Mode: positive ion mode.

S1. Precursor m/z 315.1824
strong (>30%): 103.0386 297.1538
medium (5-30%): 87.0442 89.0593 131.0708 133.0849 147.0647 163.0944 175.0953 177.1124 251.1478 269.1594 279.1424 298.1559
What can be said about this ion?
Probably not a sample metabolite as such: magnesium adduct ion, MgC15H31O3S+. Estimated probability 0.50. RT 127 s.

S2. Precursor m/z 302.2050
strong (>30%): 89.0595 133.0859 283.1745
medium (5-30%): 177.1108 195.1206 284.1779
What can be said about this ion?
Probably not a sample metabolite as such: magnesium adduct ion, MgC16H31O2Na+. Estimated probability 0.53. RT 127 s.

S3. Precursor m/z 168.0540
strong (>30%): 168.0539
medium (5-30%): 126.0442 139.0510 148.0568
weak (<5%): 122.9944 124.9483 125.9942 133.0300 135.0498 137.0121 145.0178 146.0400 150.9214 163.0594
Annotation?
Neutral losses: CH5N to 137.0121, C2H2O to 126.0442. RT 128 s.

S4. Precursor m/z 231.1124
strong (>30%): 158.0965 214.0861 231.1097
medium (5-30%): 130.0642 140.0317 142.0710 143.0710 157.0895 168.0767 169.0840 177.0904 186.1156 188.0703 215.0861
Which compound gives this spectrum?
Neutral losses: NH3 to 214.0861. Ranked ion formulas (unconfirmed): C13H15N2O2+ (45% of fragment height). If right, neutral C13H14N2O2, [M+H]+. If C13H15N2O2+: peaks explained: 214.0861 C13H12NO2+, 188.0703 C11H10NO2+, 177.0904 C11H13O2+, 158.0965 C11H12N+, 130.0642 C9H8N+. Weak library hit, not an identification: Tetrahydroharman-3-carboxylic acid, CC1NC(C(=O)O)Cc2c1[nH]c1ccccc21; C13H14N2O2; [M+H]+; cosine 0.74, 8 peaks. RT 132 s.

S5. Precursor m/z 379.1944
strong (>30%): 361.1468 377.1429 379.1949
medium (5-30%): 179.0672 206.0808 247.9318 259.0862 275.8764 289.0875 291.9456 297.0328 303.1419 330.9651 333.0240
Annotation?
Best ion formula, uncertain: C16H28N4NaO5+. Another ion of the same compound would help confirm this. Much of the strong signal is not assigned to this ion. RT 134 s.

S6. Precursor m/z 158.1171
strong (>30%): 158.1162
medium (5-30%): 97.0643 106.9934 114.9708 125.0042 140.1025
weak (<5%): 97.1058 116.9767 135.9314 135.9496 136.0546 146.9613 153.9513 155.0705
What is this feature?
Best ion formula, uncertain: C8H16NO2+. RT 134 s.

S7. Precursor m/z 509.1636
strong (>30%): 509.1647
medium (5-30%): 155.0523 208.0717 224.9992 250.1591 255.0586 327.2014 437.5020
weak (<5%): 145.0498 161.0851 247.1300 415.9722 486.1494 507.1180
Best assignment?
Best ion formula, uncertain: C22H30NaO12+. A better scan would help confirm this. RT 134 s.

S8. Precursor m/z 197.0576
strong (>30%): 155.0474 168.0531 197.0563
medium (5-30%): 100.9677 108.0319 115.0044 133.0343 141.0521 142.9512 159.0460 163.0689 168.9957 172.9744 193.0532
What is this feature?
Best ion formula, uncertain: C11H10NaO2+. Another ion of the same compound would help confirm this. RT 142 s.

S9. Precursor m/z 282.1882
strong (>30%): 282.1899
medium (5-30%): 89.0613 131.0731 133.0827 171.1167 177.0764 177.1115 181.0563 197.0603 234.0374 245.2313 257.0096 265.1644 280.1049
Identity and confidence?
Not annotated. RT 143 s.

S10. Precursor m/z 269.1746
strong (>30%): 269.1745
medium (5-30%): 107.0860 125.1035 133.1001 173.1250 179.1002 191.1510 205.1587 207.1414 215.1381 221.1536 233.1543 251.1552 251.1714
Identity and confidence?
Likely formula C15H24O4 ([M+H]+, ion C15H25O4+). RT 145 s.

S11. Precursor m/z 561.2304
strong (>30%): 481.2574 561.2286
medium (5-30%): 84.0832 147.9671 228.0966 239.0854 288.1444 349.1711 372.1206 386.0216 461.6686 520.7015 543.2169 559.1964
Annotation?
Neutral losses: H2O to 543.2169. RT 145 s.

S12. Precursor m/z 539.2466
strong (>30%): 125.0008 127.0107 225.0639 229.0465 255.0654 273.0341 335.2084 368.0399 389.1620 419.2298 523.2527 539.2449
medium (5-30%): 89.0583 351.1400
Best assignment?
Unknown. RT 145 s.

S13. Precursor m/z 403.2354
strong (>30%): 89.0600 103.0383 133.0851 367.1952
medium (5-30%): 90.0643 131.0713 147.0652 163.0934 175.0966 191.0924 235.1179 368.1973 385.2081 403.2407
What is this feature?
Reads as metal adduct ion. Estimated probability 0.55. RT 146 s.

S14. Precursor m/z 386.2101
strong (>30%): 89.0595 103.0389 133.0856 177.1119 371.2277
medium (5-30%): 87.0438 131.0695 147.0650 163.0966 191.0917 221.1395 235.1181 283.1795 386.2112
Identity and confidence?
Probably not a sample metabolite as such: magnesium adduct ion, MgC13H34N2O9+. Estimated probability 0.74. RT 150 s.

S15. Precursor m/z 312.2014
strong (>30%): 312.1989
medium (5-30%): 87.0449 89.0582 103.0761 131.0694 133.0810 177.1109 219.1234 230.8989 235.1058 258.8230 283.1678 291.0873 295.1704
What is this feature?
Best ion formula, uncertain: C13H30NO7+. RT 153 s.

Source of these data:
Source: Homo sapiens
MS platform: maXis
Study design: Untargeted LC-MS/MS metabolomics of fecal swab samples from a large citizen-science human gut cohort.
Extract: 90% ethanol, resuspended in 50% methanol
Clinical group: healthy
Material: feces
Title: AmericanGut3K dataset
